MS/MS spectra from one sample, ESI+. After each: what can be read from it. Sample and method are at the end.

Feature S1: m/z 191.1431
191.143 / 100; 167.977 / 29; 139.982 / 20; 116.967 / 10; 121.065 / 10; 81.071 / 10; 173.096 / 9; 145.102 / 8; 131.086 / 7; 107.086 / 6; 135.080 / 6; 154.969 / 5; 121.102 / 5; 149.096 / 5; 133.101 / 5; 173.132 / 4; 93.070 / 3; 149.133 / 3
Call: The ion is C13H19O+. Estimated probability 0.98. Retention 509 s.
Peak assignments: 191.143 precursor; 173.132 C13H17+ loss of H2O; 149.133 C11H17+ loss of C2H2O; 149.096 C10H13O+ loss of C3H6; 145.102 C11H13+ loss of C2H6O; 135.080 C9H11O+ loss of C4H8; 133.101 C10H13+ loss of C3H6O; 131.086 C10H11+ loss of C3H8O; 121.102 C9H13+ loss of C4H6O; 121.065 C8H9O+ loss of C5H10; 107.086 C8H11+ loss of C5H8O; 93.070 C7H9+ loss of C6H10O; 81.071 C6H9+ loss of C7H10O

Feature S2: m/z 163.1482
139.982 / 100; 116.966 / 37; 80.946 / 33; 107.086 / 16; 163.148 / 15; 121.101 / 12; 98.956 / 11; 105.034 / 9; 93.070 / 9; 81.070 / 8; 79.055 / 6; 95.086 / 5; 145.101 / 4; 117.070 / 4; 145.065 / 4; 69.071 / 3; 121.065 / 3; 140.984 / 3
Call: Best ion formula, uncertain: C12H19+. Another ion of the same compound would help confirm this. Some main peaks are unassigned, so the spectrum may be mixed. Retention 507 s.

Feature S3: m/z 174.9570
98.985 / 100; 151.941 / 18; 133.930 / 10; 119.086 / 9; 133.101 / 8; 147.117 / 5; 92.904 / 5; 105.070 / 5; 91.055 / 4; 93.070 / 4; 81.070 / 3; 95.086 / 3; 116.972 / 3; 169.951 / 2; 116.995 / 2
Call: Likely inorganic or metal-containing ion. Estimated probability 0.80. Retention 522 s.

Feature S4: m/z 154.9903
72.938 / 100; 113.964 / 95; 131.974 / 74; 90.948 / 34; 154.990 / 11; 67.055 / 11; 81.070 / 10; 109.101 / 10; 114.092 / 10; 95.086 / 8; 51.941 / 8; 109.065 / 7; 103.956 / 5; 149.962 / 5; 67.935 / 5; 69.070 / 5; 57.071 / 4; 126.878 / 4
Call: Likely inorganic or metal-containing ion. Estimated probability 0.80. Retention 526 s.

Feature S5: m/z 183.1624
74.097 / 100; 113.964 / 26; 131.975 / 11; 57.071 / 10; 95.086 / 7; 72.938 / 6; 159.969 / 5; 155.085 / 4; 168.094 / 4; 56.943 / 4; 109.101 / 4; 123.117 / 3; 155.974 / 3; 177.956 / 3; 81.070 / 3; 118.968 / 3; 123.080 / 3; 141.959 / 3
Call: Small ions: 74.097 C4H12N+. Retention 509 s.

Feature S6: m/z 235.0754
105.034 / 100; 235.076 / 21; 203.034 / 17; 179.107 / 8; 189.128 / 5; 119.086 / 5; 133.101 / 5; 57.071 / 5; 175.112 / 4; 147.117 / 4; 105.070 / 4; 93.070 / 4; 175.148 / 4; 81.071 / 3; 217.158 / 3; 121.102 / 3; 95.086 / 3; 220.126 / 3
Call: Best ion formula, uncertain: C16H11O2+. This scan alone may not settle the call. Estimated probability 0.78. Retention 507 s.
Peak assignments: 235.076 precursor; 105.034 C7H5O+ loss of C9H6O

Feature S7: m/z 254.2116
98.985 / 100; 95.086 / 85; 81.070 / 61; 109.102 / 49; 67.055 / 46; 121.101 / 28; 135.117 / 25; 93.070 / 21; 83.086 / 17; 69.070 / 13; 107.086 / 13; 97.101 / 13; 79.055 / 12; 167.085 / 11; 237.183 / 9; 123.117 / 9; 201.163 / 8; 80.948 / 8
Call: The ion is C15H28NO2+. Estimated probability 1.00. Retention 522 s.
Peak assignments: 135.117 C10H15+ loss of C5H13NO2; 123.117 C9H15+ loss of C6H13NO2; 121.101 C9H13+ loss of C6H15NO2; 109.102 C8H13+ loss of C7H15NO2; 107.086 C8H11+ loss of C7H17NO2; 97.101 C7H13+ loss of C8H15NO2; 95.086 C7H11+ loss of C8H17NO2; 93.070 C7H9+ loss of C8H19NO2; 83.086 C6H11+ loss of C9H17NO2; 81.070 C6H9+ loss of C9H19NO2; 79.055 C6H7+ loss of C9H21NO2; 69.070 C5H9+ loss of C10H19NO2; 67.055 C5H7+ loss of C10H21NO2

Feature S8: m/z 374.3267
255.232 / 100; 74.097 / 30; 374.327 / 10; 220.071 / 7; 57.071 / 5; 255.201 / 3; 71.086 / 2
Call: Best ion formula, uncertain: C21H44NO4+. Estimated probability 0.74. Retention 516 s.
Peak assignments: 374.327 precursor; 255.232 C16H31O2+ loss of C5H13NO2; 74.097 C4H12N+; 57.071 C4H9+
Possible structures for C21H44NO4 [M]+ (probability): 21% bis(2-hydroxyethyl)-methyl-(2-tetradecanoyloxyethyl)azanium, CCCCCCCCCCCCCC(=O)OCC[N+](C)(CCO)CCO; 79% other

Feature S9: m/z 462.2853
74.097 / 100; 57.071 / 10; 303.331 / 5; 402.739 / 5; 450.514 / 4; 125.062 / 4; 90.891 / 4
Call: Best ion formula, uncertain: C26H40NO6+. Another ion of the same compound would help confirm this. Estimated probability 0.51. Retention 514 s.
Peak assignments: 74.097 C4H12N+; 57.071 C4H9+

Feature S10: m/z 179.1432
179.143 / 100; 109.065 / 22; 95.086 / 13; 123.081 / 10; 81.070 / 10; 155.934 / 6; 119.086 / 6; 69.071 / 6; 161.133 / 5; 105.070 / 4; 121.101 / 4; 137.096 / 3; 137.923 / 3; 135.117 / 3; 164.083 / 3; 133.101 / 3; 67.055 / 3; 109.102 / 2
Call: C12H19O+; most likely C12H18O as [M+H]+. No structure assigned. Estimated probability 0.84. Retention 525 s.
Peak assignments: 179.143 precursor; 161.133 C12H17+ loss of H2O; 137.096 C9H13O+ loss of C3H6; 135.117 C10H15+ loss of C2H4O; 133.101 C10H13+ loss of C2H6O; 123.081 C8H11O+ loss of C4H8; 121.101 C9H13+ loss of C3H6O; 119.086 C9H11+ loss of C3H8O; 109.102 C8H13+ loss of C4H6O; 109.065 C7H9O+ loss of C5H10; 105.070 C8H9+ loss of C4H10O; 95.086 C7H11+ loss of C5H8O; 81.070 C6H9+ loss of C6H10O; 69.071 C5H9+ loss of C7H10O; 67.055 C5H7+ loss of C7H12O

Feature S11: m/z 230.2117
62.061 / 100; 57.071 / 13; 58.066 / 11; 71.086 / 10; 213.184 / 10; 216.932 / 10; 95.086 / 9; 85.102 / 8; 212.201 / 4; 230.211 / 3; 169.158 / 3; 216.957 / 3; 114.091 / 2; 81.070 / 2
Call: [M+H]+ of C13H27NO2; a weak lead is N-(2-hydroxyethyl)undecanamide, CCCCCCCCCCC(=O)NCCO or something close to it. Likely class: Organonitrogen compounds. Estimated probability 0.52. Retention 519 s.
Peak assignments: 230.211 precursor; 212.201 C13H26NO+ loss of H2O; 95.086 C7H11+ loss of C6H17NO2; 85.102 C6H13+ loss of C7H15NO2; 71.086 C5H11+ loss of C8H17NO2; 62.061 C2H8NO+ loss of C11H20O; 58.066 C3H8N+ loss of C10H20O2; 57.071 C4H9+ loss of C9H19NO2
Possible structures for C13H27NO2 [M+H]+ (probability): 52% N-(2-hydroxyethyl)undecanamide, CCCCCCCCCCC(=O)NCCO; 4% 2-aminoethyl undecanoate, CCCCCCCCCCC(=O)OCCN; 44% other

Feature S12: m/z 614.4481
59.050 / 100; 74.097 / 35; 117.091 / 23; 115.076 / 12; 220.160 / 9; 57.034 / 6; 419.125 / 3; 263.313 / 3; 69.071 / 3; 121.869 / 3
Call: Best ion formula, uncertain: C30H64NO11+. Likely class: Organooxygen compounds. Estimated probability 0.68. Retention 519 s.
Peak assignments: 117.091 C6H13O2+; 115.076 C6H11O2+; 59.050 C3H7O+; 57.034 C3H5O+

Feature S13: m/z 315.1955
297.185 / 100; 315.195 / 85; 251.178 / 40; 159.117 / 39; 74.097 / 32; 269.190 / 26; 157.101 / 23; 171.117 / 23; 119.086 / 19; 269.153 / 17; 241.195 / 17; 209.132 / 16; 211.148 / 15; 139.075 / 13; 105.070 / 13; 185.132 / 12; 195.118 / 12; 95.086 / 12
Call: The ion is C20H27O3+. Retention 506 s.

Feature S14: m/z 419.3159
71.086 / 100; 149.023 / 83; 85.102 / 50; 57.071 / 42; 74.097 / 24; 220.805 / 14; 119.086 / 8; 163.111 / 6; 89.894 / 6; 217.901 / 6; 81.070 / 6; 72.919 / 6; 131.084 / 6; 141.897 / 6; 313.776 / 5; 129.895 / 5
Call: C26H43O4+; most likely C26H42O4 as [M+H]+. No structure assigned. Likely class: Benzene and substituted derivatives. Estimated probability 0.95. Retention 525 s.
Peak assignments: 149.023 C8H5O3+; 119.086 C9H11+; 85.102 C6H13+; 81.070 C6H9+; 71.086 C5H11+; 57.071 C4H9+
Possible structures for C26H42O4 [M+H]+ (probability): 30% Diisononyl phthalate, CC(C)CCCCCCOC(=O)c1ccccc1C(=O)OCCCCCCC(C)C; 5% Bis(3,5,5-trimethylhexyl) phthalate, CC(CCOC(=O)c1ccccc1C(=O)OCCC(C)CC(C)(C)C)CC(C)(C)C; 3% bis(2,4-dimethylheptyl) benzene-1,2-dicarboxylate, CCCC(C)CC(C)COC(=O)c1ccccc1C(=O)OCC(C)CC(C)CCC; 62% other

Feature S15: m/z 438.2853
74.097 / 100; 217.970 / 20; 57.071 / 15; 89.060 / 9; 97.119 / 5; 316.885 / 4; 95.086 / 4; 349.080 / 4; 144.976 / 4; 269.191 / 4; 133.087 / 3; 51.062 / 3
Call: Best ion formula, uncertain: C24H40NO6+. This scan alone may not settle the call. Estimated probability 0.77. Retention 516 s.
Peak assignments: 95.086 C7H11+; 74.097 C4H12N+; 57.071 C4H9+

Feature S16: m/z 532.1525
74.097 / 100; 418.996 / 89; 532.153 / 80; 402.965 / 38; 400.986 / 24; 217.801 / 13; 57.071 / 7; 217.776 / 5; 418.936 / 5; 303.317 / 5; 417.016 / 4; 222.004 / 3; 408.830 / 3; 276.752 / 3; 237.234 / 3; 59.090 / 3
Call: Small ions: 74.097 C4H12N+, 57.071 C4H9+. Retention 511 s.

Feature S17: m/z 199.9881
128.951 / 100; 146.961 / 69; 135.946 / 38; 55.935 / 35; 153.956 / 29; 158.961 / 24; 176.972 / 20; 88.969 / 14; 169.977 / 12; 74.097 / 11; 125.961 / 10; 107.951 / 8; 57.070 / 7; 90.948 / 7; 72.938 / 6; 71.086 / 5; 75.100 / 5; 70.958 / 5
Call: Likely inorganic or metal-containing ion. Estimated probability 0.80. Retention 510 s.

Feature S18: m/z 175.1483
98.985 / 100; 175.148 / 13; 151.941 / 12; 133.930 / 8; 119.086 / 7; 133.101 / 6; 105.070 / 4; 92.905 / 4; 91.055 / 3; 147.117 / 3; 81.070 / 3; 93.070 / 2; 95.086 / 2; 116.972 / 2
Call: The ion is C13H19+. This scan alone may not settle the call. Some main peaks are unassigned, so the spectrum may be mixed. Retention 522 s.

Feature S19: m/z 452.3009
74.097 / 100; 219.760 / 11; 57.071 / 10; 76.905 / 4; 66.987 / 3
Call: Best ion formula, uncertain: C25H42NO6+. Estimated probability 0.71. Retention 517 s.
Peak assignments: 74.097 C4H12N+; 57.071 C4H9+

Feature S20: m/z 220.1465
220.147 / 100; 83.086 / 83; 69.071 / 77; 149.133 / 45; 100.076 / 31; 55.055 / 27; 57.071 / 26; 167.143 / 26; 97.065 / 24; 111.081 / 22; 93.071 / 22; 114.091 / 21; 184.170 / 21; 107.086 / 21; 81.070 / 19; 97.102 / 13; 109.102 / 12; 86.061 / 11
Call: [M+H]+ of C11H22ClNO; a weak lead is 11-chloroundecanamide, NC(=O)CCCCCCCCCCCl or something close to it. This scan alone may not settle the call. Estimated probability 0.51. Retention 525 s.
Peak assignments: 220.147 precursor; 184.170 C11H22NO+ loss of HCl; 114.091 C6H12NO+ loss of C5H11Cl; 111.081 C7H11O+ loss of C4H12ClN; 109.102 C8H13+ loss of C3H10ClNO; 107.086 C8H11+ loss of C3H12ClNO; 100.076 C5H10NO+ loss of C6H13Cl; 97.102 C7H13+ loss of C4H10ClNO; 97.065 C6H9O+ loss of C5H14ClN; 93.071 C7H9+ loss of C4H14ClNO; 86.061 C4H8NO+ loss of C7H15Cl; 83.086 C6H11+ loss of C5H12ClNO; 81.070 C6H9+ loss of C5H14ClNO; 69.071 C5H9+ loss of C6H14ClNO; 57.071 C4H9+ loss of C7H14ClNO; 55.055 C4H7+ loss of C7H16ClNO
Possible structures for C11H22ClNO [M+H]+ (probability): 51% 11-chloroundecanamide, NC(=O)CCCCCCCCCCCl; 49% other

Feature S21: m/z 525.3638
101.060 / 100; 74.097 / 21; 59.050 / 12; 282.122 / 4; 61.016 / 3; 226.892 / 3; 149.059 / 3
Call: Best ion formula, uncertain: C26H53O10+. This scan alone may not settle the call. Estimated probability 0.88. Retention 521 s.
Peak assignments: 101.060 C5H9O2+; 59.050 C3H7O+

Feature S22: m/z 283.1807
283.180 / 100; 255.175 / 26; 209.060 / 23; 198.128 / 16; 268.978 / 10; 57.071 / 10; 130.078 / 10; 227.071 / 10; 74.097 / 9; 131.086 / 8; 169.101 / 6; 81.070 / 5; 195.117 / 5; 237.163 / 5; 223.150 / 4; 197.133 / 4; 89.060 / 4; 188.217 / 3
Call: Small ions: 131.086 C10H11+, 81.070 C6H9+, 74.097 C4H12N+. Retention 519 s.

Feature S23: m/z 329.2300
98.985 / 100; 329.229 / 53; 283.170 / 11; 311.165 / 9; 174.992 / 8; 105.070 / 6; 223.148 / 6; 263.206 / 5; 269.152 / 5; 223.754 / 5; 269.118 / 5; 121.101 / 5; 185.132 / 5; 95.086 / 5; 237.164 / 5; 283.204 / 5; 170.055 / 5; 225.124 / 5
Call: The ion is C16H34NaO5+. Another ion of the same compound would help confirm this. Retention 533 s.

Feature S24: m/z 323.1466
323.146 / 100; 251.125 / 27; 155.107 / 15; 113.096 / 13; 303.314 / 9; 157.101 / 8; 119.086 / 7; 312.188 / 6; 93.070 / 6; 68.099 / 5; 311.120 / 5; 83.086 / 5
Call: Best ion formula, uncertain: C15H24NaO6+. Estimated probability 0.73. Retention 523 s.
Peak assignments: 323.146 precursor; 251.125 C12H20NaO4+ loss of C3H4O2; 157.101 C12H13+ loss of C3H11NaO6; 155.107 C9H15O2+ loss of C6H9NaO4; 119.086 C9H11+; 113.096 C7H13O+; 93.070 C7H9+; 83.086 C6H11+
Possible structures for C15H24O6 [M+Na]+ (probability): 11% 2-[2-(2-prop-2-enoyloxypropoxy)propoxy]propyl prop-2-enoate, C=CC(=O)OCC(C)OCC(C)OCC(C)OC(=O)C=C; 3% C=CC(=O)OC(C)COCC(C)OCC(C)OC(=O)C=C; 86% other

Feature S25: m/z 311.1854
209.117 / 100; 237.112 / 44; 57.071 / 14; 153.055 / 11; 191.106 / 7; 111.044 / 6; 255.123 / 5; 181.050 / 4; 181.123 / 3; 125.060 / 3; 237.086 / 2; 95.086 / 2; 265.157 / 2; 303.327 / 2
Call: C17H27O5+; most likely C17H26O5 as [M+H]+. No structure assigned. Estimated probability 0.88. Retention 514 s.
Peak assignments: 255.123 C13H19O5+ loss of C4H8; 237.112 C13H17O4+ loss of C4H10O; 209.117 C12H17O3+ loss of C5H10O2; 153.055 C8H9O3+ loss of C9H18O2; 111.044 C6H7O2+; 57.071 C4H9+

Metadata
Source given for the study: environmental samples
Instrument: Q Exactive HF
Preparation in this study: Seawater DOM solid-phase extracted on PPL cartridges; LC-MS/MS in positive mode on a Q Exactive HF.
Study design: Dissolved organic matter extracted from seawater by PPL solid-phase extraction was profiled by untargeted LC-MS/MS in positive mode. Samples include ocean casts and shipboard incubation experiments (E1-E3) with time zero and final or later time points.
Sample: method: LC-MS/MS positive mode, Q Exactive HF; setting: incubation experiment E1; material: seawater dissolved organic matter; extract: PPL solid-phase extraction
Dataset: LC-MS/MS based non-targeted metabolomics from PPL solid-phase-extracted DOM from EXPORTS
Tags: DOM, LC-MS/MS
Repository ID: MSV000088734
